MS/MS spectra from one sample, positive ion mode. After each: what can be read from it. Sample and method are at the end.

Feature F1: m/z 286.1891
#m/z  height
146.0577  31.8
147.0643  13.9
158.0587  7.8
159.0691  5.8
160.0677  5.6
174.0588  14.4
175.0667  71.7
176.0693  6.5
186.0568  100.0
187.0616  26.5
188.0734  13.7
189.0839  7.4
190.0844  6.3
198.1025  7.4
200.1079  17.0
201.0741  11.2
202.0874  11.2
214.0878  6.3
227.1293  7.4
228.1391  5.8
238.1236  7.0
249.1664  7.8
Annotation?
Probably not a sample metabolite as such: calcium adduct ion, CaC17H28N+. This scan alone may not settle the call. Estimated probability 0.79. Retention 6.2 min.

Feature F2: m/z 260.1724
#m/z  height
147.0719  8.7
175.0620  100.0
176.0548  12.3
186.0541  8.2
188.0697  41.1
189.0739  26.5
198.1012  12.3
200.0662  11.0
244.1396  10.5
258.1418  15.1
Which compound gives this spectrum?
Probably not a sample metabolite as such: calcium adduct ion, CaC15H26N+. This scan alone may not settle the call. Estimated probability 0.74. Retention 6.7 min.

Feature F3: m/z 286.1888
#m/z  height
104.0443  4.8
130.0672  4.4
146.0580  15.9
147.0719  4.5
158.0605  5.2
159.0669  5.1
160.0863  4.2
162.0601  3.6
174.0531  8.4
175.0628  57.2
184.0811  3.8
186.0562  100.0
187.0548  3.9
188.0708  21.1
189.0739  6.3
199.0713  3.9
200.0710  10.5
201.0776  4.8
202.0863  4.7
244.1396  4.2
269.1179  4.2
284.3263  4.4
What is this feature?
Probably not a sample metabolite as such: calcium adduct ion, CaC15H29NNa+. Estimated probability 0.79. Retention 6.7 min.

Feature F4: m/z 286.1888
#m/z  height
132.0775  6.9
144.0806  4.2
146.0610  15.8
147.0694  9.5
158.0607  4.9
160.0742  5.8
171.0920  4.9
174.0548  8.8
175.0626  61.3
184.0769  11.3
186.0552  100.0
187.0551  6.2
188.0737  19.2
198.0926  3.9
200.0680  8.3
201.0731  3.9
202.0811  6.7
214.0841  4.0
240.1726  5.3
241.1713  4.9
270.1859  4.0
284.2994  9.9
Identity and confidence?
Probably not a sample metabolite as such: calcium adduct ion, CaC17H28N+. Estimated probability 0.81. Retention 6.6 min.

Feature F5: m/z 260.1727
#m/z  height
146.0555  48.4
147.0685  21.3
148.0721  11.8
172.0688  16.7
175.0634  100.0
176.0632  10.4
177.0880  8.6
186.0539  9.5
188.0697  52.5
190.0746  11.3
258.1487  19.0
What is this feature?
Probably not a sample metabolite as such: calcium adduct ion, CaC15H26N+. This scan alone may not settle the call. Estimated probability 0.64. Retention 6.7 min.

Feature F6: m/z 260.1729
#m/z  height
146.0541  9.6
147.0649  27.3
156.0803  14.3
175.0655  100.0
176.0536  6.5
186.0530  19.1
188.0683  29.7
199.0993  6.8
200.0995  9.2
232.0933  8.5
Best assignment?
Probably not a sample metabolite as such: calcium adduct ion, CaC15H26N+. This scan alone may not settle the call. Estimated probability 0.67. Retention 6.8 min.

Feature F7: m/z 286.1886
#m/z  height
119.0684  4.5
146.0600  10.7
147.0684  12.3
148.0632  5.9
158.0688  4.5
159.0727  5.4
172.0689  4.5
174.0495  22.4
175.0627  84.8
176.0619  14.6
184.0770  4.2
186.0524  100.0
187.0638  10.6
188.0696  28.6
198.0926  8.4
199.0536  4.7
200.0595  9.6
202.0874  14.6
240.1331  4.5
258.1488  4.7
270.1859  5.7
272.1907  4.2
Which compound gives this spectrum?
Probably not a sample metabolite as such: calcium adduct ion, CaC17H28N+. This scan alone may not settle the call. Estimated probability 0.75. Retention 6.8 min.

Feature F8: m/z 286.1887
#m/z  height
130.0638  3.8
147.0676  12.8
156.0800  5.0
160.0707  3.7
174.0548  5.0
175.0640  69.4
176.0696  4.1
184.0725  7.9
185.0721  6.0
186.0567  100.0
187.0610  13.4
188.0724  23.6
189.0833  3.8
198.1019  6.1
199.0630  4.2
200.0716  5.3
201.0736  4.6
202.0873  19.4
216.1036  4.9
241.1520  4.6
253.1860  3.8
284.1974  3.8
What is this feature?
Probably not a sample metabolite as such: calcium adduct ion, CaC15H29NNa+. Estimated probability 0.79. Retention 6.9 min.

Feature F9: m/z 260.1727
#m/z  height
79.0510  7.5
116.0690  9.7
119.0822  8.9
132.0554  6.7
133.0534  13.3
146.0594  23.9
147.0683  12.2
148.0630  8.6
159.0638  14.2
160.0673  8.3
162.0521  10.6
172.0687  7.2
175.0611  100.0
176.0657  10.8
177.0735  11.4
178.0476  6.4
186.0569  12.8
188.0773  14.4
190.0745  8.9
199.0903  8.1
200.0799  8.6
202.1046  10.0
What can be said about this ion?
Probably not a sample metabolite as such: calcium adduct ion, CaC15H26N+. This scan alone may not settle the call. Estimated probability 0.54. Retention 6.9 min.

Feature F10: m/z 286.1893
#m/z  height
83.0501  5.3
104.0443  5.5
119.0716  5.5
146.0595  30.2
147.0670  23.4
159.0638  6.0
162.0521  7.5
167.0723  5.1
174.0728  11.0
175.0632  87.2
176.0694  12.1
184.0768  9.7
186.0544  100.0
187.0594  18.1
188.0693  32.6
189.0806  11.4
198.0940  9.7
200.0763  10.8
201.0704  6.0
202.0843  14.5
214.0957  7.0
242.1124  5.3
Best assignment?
Probably not a sample metabolite as such: calcium adduct ion, CaC15H29NNa+. Estimated probability 0.79. Retention 6.9 min.

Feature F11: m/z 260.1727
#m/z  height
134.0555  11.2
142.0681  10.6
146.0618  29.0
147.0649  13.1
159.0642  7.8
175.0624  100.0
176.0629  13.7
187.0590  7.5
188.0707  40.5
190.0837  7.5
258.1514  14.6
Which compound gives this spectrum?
Probably not a sample metabolite as such: calcium adduct ion, CaC15H26N+. This scan alone may not settle the call. Estimated probability 0.66. Retention 6.6 min.

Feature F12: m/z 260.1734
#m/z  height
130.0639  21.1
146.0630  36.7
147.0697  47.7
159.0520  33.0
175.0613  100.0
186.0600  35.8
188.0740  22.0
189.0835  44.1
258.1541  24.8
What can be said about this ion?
Probably not a sample metabolite as such: calcium adduct ion, CaC15H26N+. This scan alone may not settle the call. Estimated probability 0.63. Retention 6.2 min.

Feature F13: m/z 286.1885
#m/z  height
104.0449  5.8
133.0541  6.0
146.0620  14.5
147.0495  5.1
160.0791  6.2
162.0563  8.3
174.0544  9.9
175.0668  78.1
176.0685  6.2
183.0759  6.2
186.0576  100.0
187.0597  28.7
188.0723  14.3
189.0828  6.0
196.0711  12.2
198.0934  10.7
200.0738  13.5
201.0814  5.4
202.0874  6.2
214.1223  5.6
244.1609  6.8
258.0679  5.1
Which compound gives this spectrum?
Probably not a sample metabolite as such: calcium adduct ion, CaC17H28N+. This scan alone may not settle the call. Estimated probability 0.80. Retention 6.1 min.

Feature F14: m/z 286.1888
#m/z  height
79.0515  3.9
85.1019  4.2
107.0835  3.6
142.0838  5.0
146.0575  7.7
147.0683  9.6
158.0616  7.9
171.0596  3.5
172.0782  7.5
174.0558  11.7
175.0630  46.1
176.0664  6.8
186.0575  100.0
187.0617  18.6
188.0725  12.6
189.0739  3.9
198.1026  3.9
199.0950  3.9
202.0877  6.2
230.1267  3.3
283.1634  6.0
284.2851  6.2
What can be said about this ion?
Probably not a sample metabolite as such: calcium adduct ion, CaC17H28N+. This scan alone may not settle the call. Estimated probability 0.74. Retention 6.5 min.

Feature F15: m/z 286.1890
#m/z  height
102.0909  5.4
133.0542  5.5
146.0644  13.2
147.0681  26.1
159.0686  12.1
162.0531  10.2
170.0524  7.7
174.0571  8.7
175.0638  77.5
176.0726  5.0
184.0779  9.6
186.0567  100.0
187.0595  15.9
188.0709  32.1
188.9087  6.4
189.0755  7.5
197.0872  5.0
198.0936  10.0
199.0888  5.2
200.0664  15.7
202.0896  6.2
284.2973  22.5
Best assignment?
Probably not a sample metabolite as such: calcium adduct ion, CaC17H28N+. Estimated probability 0.81. Retention 6.5 min.

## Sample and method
Organism: Pseudomonas aeruginosa
Mass spectrometer: microTOF LC
Preparation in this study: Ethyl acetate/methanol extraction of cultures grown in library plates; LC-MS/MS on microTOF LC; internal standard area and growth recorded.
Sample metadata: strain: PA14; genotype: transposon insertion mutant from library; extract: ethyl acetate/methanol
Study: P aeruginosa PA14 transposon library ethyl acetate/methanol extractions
Tags: proteomics
